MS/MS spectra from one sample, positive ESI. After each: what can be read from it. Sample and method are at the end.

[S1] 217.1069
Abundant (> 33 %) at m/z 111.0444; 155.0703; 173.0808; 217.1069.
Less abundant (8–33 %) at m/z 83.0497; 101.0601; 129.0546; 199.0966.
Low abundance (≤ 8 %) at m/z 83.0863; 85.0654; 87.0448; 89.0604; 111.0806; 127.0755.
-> [M+H]+ of C10H16O5; best candidate, uncertain: Lactone G (AA-DEG), O=C1CCCCC(=O)OCCOCCO1. Confidence 0.62. Elutes at 3.0 min.
Chance of each structure for C10H16O5 [M+H]+: 0.62 Lactone G (AA-DEG), O=C1CCCCC(=O)OCCOCCO1; 0.38 none of these
Peak assignments: 83.0497 C5H7O+ (C5H10O4 lost); 89.0604 C4H9O2+ (C6H8O3 lost); 101.0601 C5H9O2+ (C5H8O3 lost); 111.0444 C6H7O2+ (C4H10O3 lost); 129.0546 C6H9O3+ (C4H8O2 lost); 155.0703 C8H11O3+ (C2H6O2 lost); 173.0808 C8H13O4+ (C2H4O lost); 199.0966 C10H15O4+ (H2O lost); 217.1069 C10H17O5+ (precursor)

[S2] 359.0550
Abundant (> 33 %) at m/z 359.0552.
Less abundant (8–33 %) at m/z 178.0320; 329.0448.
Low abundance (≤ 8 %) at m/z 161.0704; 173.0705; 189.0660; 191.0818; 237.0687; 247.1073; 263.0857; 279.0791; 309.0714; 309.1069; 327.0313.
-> Candidate ion formulas, none certain: C13H15N2O8S+ 0.66. Top candidate: [M+H]+ of C13H14N2O8S. Under C13H15N2O8S+: assigned ions: 329.0448 C12H13N2O7S+, 309.0714 C13H13N2O7+, 237.0687 C11H13N2O2S+, 191.0818 C10H11N2O2+, 189.0660 C10H9N2O2+, 178.0320 C9H8NOS+, 173.0705 C10H9N2O+, 161.0704 C9H9N2O+. Precursor loses CH2O to 329.0448. Elutes at 3.4 min.

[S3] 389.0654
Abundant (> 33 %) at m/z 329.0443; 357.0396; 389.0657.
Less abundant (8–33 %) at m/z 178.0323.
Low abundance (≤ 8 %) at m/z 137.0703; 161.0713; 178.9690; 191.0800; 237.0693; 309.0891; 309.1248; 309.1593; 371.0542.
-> Candidate ion formulas, none certain: C14H17N2O9S+ 0.78. Top candidate: [M+H]+ of C14H16N2O9S. Under C14H17N2O9S+: fragment formulas: 371.0542 C14H15N2O8S+, 357.0396 C13H13N2O8S+, 329.0443 C12H13N2O7S+, 237.0693 C11H13N2O2S+, 178.0323 C9H8NOS+, 161.0713 C9H9N2O+, 137.0703 C7H9N2O+. Precursor loses CH4O to 357.0396, C2H4O2 to 329.0443. Elutes at 4.1 min.

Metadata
Species: Escherichia coli
Mass spectrometer: Q Exactive
Study design: Benchmarking of a chelomics approach (post-column metal infusion to detect metal-binding compounds) against native metabolomics. Tested on E. coli Nissle culture extracts with domoic acid and on purified siderophore and domoic acid standards.
Strain: Nissle
Method: native metabolomics
Material: culture extract
Treatment: domoic acid
Data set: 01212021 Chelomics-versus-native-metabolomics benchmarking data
